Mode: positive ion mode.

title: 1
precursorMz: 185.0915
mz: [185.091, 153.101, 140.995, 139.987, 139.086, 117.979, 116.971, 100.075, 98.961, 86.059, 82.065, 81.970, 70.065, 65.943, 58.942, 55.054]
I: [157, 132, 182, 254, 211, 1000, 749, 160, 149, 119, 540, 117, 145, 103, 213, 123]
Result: Ion formula probably C8H13N2O3+. Some main peaks are unassigned, so the spectrum may be mixed. RT 3.6 min. CE 35.

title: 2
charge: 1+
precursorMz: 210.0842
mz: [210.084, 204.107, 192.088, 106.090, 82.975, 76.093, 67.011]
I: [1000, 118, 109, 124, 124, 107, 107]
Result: Ion formula probably C7H13N3NaO3+. Another ion of the same compound would help confirm this. RT 3.4 min. CE 35.

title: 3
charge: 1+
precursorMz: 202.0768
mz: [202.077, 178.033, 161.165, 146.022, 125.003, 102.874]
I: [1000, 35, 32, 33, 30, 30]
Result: Reads as inorganic or metal-containing ion. A better scan would help confirm this. (p = 0.78). RT 3.6 min. CE 35.

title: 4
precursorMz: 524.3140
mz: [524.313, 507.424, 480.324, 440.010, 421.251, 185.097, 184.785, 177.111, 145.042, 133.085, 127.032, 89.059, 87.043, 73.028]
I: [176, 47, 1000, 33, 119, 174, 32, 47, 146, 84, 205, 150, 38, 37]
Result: Precursor loses CO2 to 480.324. No formula scored well. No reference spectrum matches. The spectrum may be mixed. RT 3.6 min. CE 35.

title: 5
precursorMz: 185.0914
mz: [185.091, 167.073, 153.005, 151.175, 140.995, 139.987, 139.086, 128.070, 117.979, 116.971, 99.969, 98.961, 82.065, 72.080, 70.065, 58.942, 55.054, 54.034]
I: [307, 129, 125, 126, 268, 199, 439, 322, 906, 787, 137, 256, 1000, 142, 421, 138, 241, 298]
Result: Ion formula probably C8H13N2O3+. RT 3.5 min. CE 35.

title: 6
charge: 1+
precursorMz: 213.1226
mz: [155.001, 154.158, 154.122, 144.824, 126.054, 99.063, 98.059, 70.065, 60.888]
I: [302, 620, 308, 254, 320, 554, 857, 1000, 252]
label: [null, null, "C9H16NO+ (loss of CHNO2)", null, "C6H8NO2+ (loss of C4H9NO)", null, "C5H8NO+ (loss of C5H9NO2)", "C4H8N+ (loss of C6H9NO3)", null]
Result: Ion formula probably C10H17N2O3+. (p = 0.85). RT 3.5 min. CE 35.

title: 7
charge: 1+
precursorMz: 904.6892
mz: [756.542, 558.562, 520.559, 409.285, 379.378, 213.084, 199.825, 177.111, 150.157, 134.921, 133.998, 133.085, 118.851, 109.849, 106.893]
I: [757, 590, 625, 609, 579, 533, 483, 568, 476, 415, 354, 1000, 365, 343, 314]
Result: Ion formula probably C46H98NO15+. A better scan would help confirm this. RT 3.6 min. CE 35.

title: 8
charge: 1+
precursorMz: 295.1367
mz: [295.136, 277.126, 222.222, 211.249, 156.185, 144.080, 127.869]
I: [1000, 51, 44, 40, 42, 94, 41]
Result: Composition C11H20N4NaO4+; not identified further. Another ion of the same compound would help confirm this. RT 3.5 min. CE 35.

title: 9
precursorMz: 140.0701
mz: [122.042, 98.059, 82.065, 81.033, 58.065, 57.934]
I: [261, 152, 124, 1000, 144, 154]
label: [null, "C5H8NO+ (loss of C2H2O)", "C5H8N+ (loss of C2H2O2)", "C5H5O+ (loss of C2H5NO)", "C3H8N+ (loss of C4H2O2)", null]
Result: C7H10NO2+; most likely C7H9NO2 as [M+H]+. No structure assigned. (p = 0.89) The spectrum may be mixed. RT 3.5 min. CE 35.
Structure candidates for C7H9NO2 [M+H]+, most likely first: N-(furan-2-ylmethyl)acetamide, CC(=O)NCc1ccco1 (0.43); something else (0.57)

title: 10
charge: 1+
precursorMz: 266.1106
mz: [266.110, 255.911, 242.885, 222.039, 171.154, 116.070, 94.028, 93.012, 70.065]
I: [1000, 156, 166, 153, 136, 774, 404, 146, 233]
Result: No formula scored well. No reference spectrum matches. RT 3.5 min. CE 35.

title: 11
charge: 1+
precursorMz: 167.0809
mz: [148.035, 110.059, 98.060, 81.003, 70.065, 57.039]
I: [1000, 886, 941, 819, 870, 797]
label: [null, "C6H8NO+ (loss of C2H3NO)", "C5H8NO+ (loss of C3H3NO)", null, "C4H8N+ (loss of C4H3NO2)", null]
Result: Ion formula probably C8H11N2O2+. (p = 0.68). RT 3.5 min. CE 35.

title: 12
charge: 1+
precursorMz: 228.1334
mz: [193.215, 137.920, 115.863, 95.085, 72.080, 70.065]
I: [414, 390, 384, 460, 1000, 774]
label: [null, null, null, "C7H11+ (loss of C3H7N3O3)", "C4H10N+ (loss of C6H8N2O3)", "C4H8N+ (loss of C6H10N2O3)"]
Result: Ion formula probably C10H18N3O3+. A better scan would help confirm this. (p = 0.83). RT 3.6 min. CE 35.

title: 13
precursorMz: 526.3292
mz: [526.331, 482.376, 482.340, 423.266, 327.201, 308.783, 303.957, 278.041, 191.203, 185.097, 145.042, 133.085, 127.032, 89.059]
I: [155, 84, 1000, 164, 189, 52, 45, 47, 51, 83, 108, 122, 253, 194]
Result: Precursor loses CO2 to 482.340. No formula scored well. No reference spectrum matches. RT 3.5 min. CE 35.

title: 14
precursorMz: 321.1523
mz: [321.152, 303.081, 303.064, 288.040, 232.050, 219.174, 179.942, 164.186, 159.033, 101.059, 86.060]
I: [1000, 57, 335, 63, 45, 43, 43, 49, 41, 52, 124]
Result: Composition C13H22N4NaO4+; not identified further. Another ion of the same compound would help confirm this. RT 3.5 min. CE 35.

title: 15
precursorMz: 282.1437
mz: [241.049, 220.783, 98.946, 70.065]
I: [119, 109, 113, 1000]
label: [null, null, null, "C4H8N+"]
Result: Ion formula probably C13H20N3O4+. (p = 0.89). RT 3.6 min. CE 35.

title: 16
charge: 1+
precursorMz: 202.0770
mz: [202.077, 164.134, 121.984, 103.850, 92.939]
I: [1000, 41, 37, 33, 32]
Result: Reads as inorganic or metal-containing ion. A better scan would help confirm this. (p = 0.78). RT 3.5 min. CE 35.

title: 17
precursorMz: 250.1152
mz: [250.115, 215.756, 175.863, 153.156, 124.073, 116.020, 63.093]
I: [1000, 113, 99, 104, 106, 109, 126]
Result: Composition C10H17N3NaO3+; not identified further. Another ion of the same compound would help confirm this. RT 3.4 min. CE 35.

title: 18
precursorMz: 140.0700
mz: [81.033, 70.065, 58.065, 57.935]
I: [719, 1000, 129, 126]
label: ["C5H5O+ (loss of C2H5NO)", "C4H8N+ (loss of C3H2O2)", "C3H8N+ (loss of C4H2O2)", null]
Result: C7H10NO2+; most likely C7H9NO2 as [M+H]+. No structure assigned. (p = 0.72). RT 3.6 min. CE 35.
Structure candidates, most likely first: 5-(methylamino)cyclohex-2-ene-1,4-dione, CNC1CC(=O)C=CC1=O as [M+H]+ (0.21); N-acetylproline, CC(=O)N1CCCC1C(=O)O as [M+H-H2O]+ (0.06); something else (0.73)

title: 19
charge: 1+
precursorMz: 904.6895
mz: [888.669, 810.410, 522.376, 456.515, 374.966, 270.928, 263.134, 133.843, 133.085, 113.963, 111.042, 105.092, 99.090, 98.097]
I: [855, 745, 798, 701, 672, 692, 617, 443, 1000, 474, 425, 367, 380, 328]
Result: Ion formula probably C46H98NO15+. A better scan would help confirm this. Some main peaks are unassigned, so the spectrum may be mixed. RT 3.5 min. CE 35.

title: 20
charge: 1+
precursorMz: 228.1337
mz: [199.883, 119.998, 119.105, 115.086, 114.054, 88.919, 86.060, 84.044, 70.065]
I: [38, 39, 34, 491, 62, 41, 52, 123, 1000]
label: [null, null, null, "C5H11N2O+ (loss of C5H7NO2)", "C5H8NO2+ (loss of C5H10N2O)", null, "C4H8NO+ (loss of C6H10N2O2)", "C4H6NO+ (loss of C6H12N2O2)", "C4H8N+ (loss of C6H10N2O3)"]
Result: [M+H]+ of C10H17N3O3; a weak lead is 1-[2-(propanoylamino)acetyl]pyrrolidine-2-carboxamide, CCC(=O)NCC(=O)N1CCCC1C(N)=O or something close to it. Class: Carboxylic acids and derivatives. (p = 0.51). RT 3.5 min. CE 35.
Structure candidates for C10H17N3O3 [M+H]+, most likely first: 1-[2-(propanoylamino)acetyl]pyrrolidine-2-carboxamide, CCC(=O)NCC(=O)N1CCCC1C(N)=O (0.51); something else (0.49)

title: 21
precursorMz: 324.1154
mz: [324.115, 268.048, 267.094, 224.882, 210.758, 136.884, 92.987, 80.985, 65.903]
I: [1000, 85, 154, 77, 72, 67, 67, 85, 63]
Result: Ion formula probably C12H19N3NaO6+. A better scan would help confirm this. RT 3.5 min. CE 35.

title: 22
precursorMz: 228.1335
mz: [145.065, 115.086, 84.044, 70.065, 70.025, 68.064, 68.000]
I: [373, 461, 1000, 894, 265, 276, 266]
label: [null, "C5H11N2O+ (loss of C5H7NO2)", "C4H6NO+ (loss of C6H12N2O2)", "C4H8N+ (loss of C6H10N2O3)", null, null, "C2N2O+•"]
Result: Ion formula probably C10H18N3O3+. (p = 0.75) The spectrum may be mixed. RT 3.5 min. CE 35.

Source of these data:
Source: Homo sapiens
Instrument: Obitrap ID-X Tribrid
Time: 790 days post-mortem
Clinical group: deceased body donor
Material: tibial bone
Method: HILIC, positive ESI, metabolomics
Decomposition stage: Skeletonised
Project: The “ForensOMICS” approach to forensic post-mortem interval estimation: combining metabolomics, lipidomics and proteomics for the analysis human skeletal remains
